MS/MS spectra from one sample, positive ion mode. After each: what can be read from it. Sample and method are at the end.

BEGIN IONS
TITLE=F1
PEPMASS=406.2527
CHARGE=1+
91.0543 7 C7H7+
92.0066 12
111.9347 6
119.0853 18 C9H11+
196.1113 27 C14H14N+
211.1380 5
406.2524 999 precursor
END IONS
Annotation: [M+H]+ of C30H31N; probably diAMS, CC(C)(c1ccccc1)c1ccc(Nc2ccc(C(C)(C)c3ccccc3)cc2)cc1 or a near isomer. Likely class: Benzene and substituted derivatives. RT = 1660 s CE 30.
Ranked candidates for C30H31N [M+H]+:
- diAMS, CC(C)(c1ccccc1)c1ccc(Nc2ccc(C(C)(C)c3ccccc3)cc2)cc1, p=0.38
- not listed, p=0.62

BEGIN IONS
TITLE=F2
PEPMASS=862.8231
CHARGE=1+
69.0698 353 C5H9+
71.0854 947 C5H11+
81.0695 545 C6H9+
83.0855 487 C6H11+
85.1007 915 C6H13+
92.0076 999
95.0855 477 C7H11+
97.1010 404 C7H13+
375.9287 318
482.5689 301
563.4975 912
577.5208 728
589.5192 567
591.5322 613 C38H71O4+
END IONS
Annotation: Best ion formula, uncertain: C55H108NO5+. Likely class: Glycerolipids. This scan alone may not settle the call. RT = 1664 s CE 30.

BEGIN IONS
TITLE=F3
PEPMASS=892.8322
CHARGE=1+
71.0855 570 C5H11+
74.0961 831
81.0698 385 C6H9+
83.0854 585 C6H11+
85.1009 480 C6H13+
88.1117 999
92.0103 632
95.0854 763 C7H11+
97.1010 297 C7H13+
109.1009 509 C8H13+
135.1167 363 C10H15+
591.5328 464 C38H71O4+
593.5450 433
605.5447 301
END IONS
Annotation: Best ion formula, uncertain: C56H110NO6+. Likely class: Glycerolipids. RT = 1660 s CE 30.

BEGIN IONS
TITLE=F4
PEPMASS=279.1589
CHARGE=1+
57.0699 61 C4H9+
71.0855 58 C5H11+
149.0230 999 C8H5O3+
167.0334 40 C8H7O4+
END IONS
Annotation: [M+H]+ of C16H22O4; best candidate, uncertain: MEHP, CCCCC(CC)COC(=O)c1ccccc1C(=O)O. Likely class: Benzene and substituted derivatives. RT = 1662 s CE 30.
Ranked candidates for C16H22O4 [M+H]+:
- MEHP, CCCCC(CC)COC(=O)c1ccccc1C(=O)O, p=0.67
- Octyl hydrogen phthalate, CCCCCCCCOC(=O)c1ccccc1C(=O)O, p=0.04
- not listed, p=0.29

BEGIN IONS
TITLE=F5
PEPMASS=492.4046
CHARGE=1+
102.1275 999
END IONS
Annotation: Best ion formula, uncertain: C30H54NO4+. RT = 1665 s CE 30.

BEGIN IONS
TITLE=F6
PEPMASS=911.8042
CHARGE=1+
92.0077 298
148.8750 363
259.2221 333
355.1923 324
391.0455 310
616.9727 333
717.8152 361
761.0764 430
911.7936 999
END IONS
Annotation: Composition C57H108NaO6+; not identified further. Another ion of the same compound would help confirm this. RT = 1664 s CE 30.

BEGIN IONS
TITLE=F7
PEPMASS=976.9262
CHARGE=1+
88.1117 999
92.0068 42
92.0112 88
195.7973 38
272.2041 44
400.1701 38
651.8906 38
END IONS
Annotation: Best ion formula, uncertain: C62H122NO6+. RT = 1666 s CE 30.

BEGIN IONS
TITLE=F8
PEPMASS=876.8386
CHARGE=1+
69.0696 780 C5H9+
71.0854 719 C5H11+
81.0698 496 C6H9+
83.0853 903 C6H11+
85.1010 737 C6H13+
88.1117 258
92.0099 805
95.0856 448 C7H11+
97.1011 999 C7H13+
109.1010 459 C8H13+
121.1005 360 C9H13+
123.1166 263 C9H15+
577.5209 482
591.5326 242 C38H71O4+
END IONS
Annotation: Best ion formula, uncertain: C56H110NO5+. RT = 1665 s CE 30.

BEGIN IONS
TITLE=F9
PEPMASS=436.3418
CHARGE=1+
57.0701 97 C4H9+
71.0853 179 C5H11+
92.0078 70
149.0231 999 C8H5O3+
167.0338 187 C8H7O4+
END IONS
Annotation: Likely formula C26H42O4 ([M+NH4]+, ion C26H46NO4+). Likely class: Benzene and substituted derivatives. RT = 1661 s CE 30.
Ranked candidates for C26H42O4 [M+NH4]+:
- Dinonyl phthalate, CCCCCCCCCOC(=O)c1ccccc1C(=O)OCCCCCCCCC, p=0.11
- Octyl decyl phthalate, CCCCCCCCCCOC(=O)c1ccccc1C(=O)OCCCCCCCC, p=0.05
- 1-O-heptyl 2-O-undecyl benzene-1,2-dicarboxylate, CCCCCCCCCCCOC(=O)c1ccccc1C(=O)OCCCCCCC, p=0.04
- bis(2-ethylheptyl) benzene-1,2-dicarboxylate, CCCCCC(CC)COC(=O)c1ccccc1C(=O)OCC(CC)CCCCC, p=0.03
- not listed, p=0.77

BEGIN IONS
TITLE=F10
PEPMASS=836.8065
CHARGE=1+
69.0698 180 C5H9+
71.0855 999 C5H11+
81.0697 138 C6H9+
83.0851 186 C6H11+
85.1010 709 C6H13+
95.0852 228 C7H11+
97.1009 170 C7H13+
99.1168 89 C7H15+
109.1011 136 C8H13+
537.5297 201
549.4892 116
563.5233 237
565.5540 148 C37H73O3+
577.5134 185
END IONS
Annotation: Likely formula C53H102O5 ([M+NH4]+, ion C53H106NO5+). Likely class: Glycerolipids. RT = 1660 s CE 30.

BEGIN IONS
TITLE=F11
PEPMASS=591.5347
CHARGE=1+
57.0700 999 C4H9+
71.0854 889 C5H11+
71.8917 276
81.0698 347 C6H9+
83.0852 424 C6H11+
85.1009 484 C6H13+
92.0083 412
95.0849 634 C7H11+
97.1009 369 C7H13+
107.0855 277 C8H11+
135.1184 256
277.1422 257
320.7981 344
364.1313 294
END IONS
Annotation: Likely formula C38H72O5 ([M+H-H2O]+, ion C38H71O4+). Likely class: Glycerolipids. RT = 1661 s CE 30.

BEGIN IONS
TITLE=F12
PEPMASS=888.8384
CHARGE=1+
71.0855 999 C5H11+
76.9426 159
79.8820 169
81.9051 177
85.1009 990 C6H13+
92.0082 378
121.1011 258 C9H13+
191.9398 211
537.5224 395 C35H69O3+
615.5721 236
END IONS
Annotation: Best ion formula, uncertain: C57H110NO5+. RT = 1666 s CE 30.

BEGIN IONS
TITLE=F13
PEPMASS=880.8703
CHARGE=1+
67.0541 59 C5H7+
71.0854 109 C5H11+
74.0961 41
81.0699 90 C6H9+
83.0855 49 C6H11+
85.1010 74 C6H13+
88.1118 999
95.0855 80 C7H11+
97.1009 56 C7H13+
109.1009 102 C8H13+
549.7271 40
579.5350 194
593.5460 114
607.5573 87
END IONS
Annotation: Best ion formula, uncertain: C56H114NO5+. RT = 1665 s CE 30.

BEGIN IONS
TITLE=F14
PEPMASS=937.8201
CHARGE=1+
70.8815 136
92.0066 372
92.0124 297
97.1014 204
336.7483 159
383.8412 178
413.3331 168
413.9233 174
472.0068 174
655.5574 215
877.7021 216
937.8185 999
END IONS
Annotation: Best ion formula, uncertain: C59H110NaO6+. Another ion of the same compound would help confirm this. RT = 1666 s CE 30.

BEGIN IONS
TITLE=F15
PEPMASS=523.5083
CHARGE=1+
57.0337 355 C3H5O+
57.0701 999 C4H9+
71.0854 688 C5H11+
78.8783 152
85.1010 749 C6H13+
92.0073 686
93.0366 207
95.0854 202 C7H11+
97.1009 216 C7H13+
155.9930 176
179.9661 171
433.3281 194
466.4083 196
END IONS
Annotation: Best ion formula, uncertain: C34H67O3+. RT = 1665 s CE 30.

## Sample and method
Sample origin: Mus musculus
Instrument: Thermo Q Exactive Orbitrap
Run details: time: 96 h; material: differentiated adipocytes (cultured cells); dose: 100 uM; genotype: wild type; strain: 3T3-L1; treatment: odd-chain fatty acid mix (FA 15:0, FA 17:0)
Project: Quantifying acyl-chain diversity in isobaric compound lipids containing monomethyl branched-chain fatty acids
